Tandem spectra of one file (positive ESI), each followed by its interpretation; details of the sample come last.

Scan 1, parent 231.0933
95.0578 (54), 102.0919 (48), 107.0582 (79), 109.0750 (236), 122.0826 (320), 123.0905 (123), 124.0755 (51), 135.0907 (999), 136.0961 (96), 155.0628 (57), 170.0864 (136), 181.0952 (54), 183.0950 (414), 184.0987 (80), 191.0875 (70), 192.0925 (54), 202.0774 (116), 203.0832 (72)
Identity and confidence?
Best ion formula, uncertain: C13H15N2S+. Estimated probability 0.51. Retention time: 257 s.
Peak formulas, by exact mass: 107.0582 = C6H7N2+; 109.0750 = C6H9N2+; 123.0905 = C7H11N2+; 135.0907 = C8H11N2+; 155.0628 = C7H11N2S+; 191.0875 = C12H15S+

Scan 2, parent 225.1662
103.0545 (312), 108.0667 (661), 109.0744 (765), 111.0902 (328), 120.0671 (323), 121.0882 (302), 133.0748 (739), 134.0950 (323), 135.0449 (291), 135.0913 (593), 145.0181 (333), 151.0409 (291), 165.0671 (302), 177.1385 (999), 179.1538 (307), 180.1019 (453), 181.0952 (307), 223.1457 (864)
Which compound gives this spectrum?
Formula: undetermined. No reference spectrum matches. Retention time: 264 s.

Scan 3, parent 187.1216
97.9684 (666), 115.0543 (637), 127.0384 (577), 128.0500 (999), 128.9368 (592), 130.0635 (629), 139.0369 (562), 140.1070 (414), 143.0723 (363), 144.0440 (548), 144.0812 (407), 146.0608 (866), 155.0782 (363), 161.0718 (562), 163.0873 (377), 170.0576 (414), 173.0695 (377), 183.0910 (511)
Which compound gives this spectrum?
Best ion formula, uncertain: C12H15N2+. Much of the strong signal is not assigned to this ion. Retention time: 264 s.

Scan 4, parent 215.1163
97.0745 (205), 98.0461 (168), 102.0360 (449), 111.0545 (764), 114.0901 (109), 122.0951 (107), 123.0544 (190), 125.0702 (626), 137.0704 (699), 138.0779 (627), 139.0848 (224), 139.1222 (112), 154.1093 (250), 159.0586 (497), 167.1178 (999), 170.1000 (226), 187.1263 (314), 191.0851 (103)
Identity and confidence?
Losses from the precursor: C6H6 to 137.0704. Candidate ion formulas, none certain: C13H15N2O+ (score 0.57, explains 72%). Top candidate: [M+H]+ of C13H14N2O. Under C13H15N2O+: fragment formulas: 139.0848 C7H11N2O+, 137.0704 C7H9N2O+, 125.0702 C6H9N2O+, 123.0544 C6H7N2O+, 122.0951 C8H12N+, 111.0545 C5H7N2O+, 97.0745 C5H9N2+. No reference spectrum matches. Retention time: 261 s.

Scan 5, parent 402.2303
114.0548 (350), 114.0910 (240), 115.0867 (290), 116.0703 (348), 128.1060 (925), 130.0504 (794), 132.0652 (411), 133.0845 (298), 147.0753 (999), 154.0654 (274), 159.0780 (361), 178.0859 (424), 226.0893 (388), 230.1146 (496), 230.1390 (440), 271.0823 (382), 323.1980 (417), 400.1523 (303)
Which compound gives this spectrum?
Likely formula C17H31N5O6 ([M+H]+, ion C17H32N5O6+). This scan alone may not settle the call. Estimated probability 0.84. Retention time: 254 s.
Peak formulas, by exact mass: 114.0548 = C5H8NO2+; 114.0910 = C6H12NO+; 115.0867 = C5H11N2O+; 116.0703 = C5H10NO2+; 128.1060 = C7H14NO+; 130.0504 = C5H8NO3+; 132.0652 = C5H10NO3+; 133.0845 = C6H13O3+; 147.0753 = C5H11N2O3+; 154.0654 = C11H8N+; 178.0859 = C10H12NO2+; 230.1390 = C11H20NO4+

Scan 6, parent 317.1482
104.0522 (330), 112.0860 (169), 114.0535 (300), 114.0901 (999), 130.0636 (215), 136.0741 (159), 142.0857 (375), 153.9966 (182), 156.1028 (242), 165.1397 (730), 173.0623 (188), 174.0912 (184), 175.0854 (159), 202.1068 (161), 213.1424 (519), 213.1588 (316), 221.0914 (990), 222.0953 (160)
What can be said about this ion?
By mass alone: 156.1028 C8H14NO2+. Formula: undetermined. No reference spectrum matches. Retention time: 263 s.

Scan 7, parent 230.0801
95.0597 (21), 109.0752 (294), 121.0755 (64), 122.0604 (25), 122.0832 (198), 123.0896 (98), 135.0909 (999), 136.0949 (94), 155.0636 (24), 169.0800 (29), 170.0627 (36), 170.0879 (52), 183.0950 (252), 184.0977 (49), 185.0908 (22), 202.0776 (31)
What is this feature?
Best ion formula, uncertain: C13H12NO3+. This scan alone may not settle the call. Much of the strong signal is not assigned to this ion. Retention time: 255 s.

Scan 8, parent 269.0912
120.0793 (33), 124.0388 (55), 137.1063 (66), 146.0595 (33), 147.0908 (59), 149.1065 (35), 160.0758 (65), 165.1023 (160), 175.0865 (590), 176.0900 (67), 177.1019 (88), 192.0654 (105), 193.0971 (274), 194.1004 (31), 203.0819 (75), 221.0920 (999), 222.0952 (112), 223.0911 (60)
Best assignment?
Candidate ion formulas, none certain: C15H13N2O3+ (score 0.47, explains 84%). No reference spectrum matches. Retention time: 251 s.

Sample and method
Source: Photorhabdus or Xenorhabdus
Acquired on: impact
Preparation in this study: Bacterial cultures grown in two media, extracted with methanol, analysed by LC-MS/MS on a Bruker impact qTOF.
Material: bacterial culture extract
Extract: methanol
Method: Bruker impact qTOF LC-MS/MS
Data set: PhotoXeno Thai screen
